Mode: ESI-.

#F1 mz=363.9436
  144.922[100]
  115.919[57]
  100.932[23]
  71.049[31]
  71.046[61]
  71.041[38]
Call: Reads as inorganic or metal-containing ion. A better scan would help confirm this. Estimated probability 0.78. RT 2348 s. Energy setting: 21.5.

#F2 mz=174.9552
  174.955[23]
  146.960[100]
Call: Probably not a sample metabolite as such: calcium adduct ion, CaC3H3O6-. Estimated probability 0.89. RT 2348 s. Energy setting: 21.5.

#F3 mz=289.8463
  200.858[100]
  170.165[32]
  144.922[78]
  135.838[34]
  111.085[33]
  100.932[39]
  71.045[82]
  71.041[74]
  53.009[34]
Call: Reads as inorganic or metal-containing ion. A better scan would help confirm this. Estimated probability 0.78. RT 2347 s. Energy setting: 21.5.

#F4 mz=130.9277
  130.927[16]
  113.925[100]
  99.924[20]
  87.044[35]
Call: Reads as inorganic or metal-containing ion. Estimated probability 0.80. RT 2346 s. Energy setting: 21.5.

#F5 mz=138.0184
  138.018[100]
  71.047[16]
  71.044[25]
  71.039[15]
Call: Reads as inorganic or metal-containing ion. A better scan would help confirm this. Estimated probability 0.78. RT 2349 s. Energy setting: 21.5.

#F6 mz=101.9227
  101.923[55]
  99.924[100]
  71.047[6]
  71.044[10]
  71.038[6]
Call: Reads as inorganic or metal-containing ion. A better scan would help confirm this. Estimated probability 0.78. The spectrum may be mixed. RT 2346 s. Energy setting: 21.5.

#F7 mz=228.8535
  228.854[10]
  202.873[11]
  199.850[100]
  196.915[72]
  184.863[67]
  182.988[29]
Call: Reads as inorganic or metal-containing ion. Estimated probability 0.80. The spectrum may be mixed. RT 2347 s. Energy setting: 21.5.

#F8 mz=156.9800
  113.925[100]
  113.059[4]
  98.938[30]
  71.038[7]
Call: Reads as inorganic or metal-containing ion. Estimated probability 0.80. RT 2346 s. Energy setting: 21.5.

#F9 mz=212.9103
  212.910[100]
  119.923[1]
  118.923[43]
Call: Reads as inorganic or metal-containing ion. Estimated probability 0.80. RT 2349 s. Energy setting: 21.5.

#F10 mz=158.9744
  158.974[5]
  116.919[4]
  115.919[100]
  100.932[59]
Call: Reads as inorganic or metal-containing ion. Estimated probability 0.80. RT 2348 s. Energy setting: 21.5.

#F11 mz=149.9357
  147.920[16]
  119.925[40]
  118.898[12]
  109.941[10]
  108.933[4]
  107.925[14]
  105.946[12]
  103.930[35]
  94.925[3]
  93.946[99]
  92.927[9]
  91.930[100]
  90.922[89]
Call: Reads as inorganic or metal-containing ion. Estimated probability 0.80. RT 2348 s. Energy setting: 21.5.

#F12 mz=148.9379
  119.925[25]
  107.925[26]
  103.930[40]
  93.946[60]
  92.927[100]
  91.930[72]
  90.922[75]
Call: Reads as inorganic or metal-containing ion. Estimated probability 0.80. The spectrum may be mixed. RT 2346 s. Energy setting: 21.5.

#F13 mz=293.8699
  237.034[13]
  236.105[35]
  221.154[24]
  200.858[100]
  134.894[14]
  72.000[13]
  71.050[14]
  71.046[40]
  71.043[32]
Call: Reads as inorganic or metal-containing ion. Estimated probability 0.80. RT 2347 s. Energy setting: 21.5.

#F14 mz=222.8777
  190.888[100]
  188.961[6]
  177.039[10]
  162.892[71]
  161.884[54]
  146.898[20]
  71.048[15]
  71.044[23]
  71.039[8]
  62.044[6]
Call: Reads as inorganic or metal-containing ion. Estimated probability 0.80. RT 2349 s. Energy setting: 21.5.

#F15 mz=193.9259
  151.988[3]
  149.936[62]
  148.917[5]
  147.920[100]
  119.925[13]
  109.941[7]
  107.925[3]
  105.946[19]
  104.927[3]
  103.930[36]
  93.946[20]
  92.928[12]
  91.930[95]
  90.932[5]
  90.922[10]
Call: Reads as inorganic or metal-containing ion. Estimated probability 0.80. RT 2349 s. Energy setting: 21.5.

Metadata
Organism or sample type: Solanum lycopersicum
MS platform: Thermo Q Exactive Plus Orbitrap
Run details: strain: Moneymaker; method: C30 reversed phase, negative mode; material: roots; extract: isopropanol/chloroform/methanol lipid extraction; treatment: control (no waterlogging); chromatography: Reversed phase; Thermo Accucore C30 (150 x 2.1mm,2.6um)
Project: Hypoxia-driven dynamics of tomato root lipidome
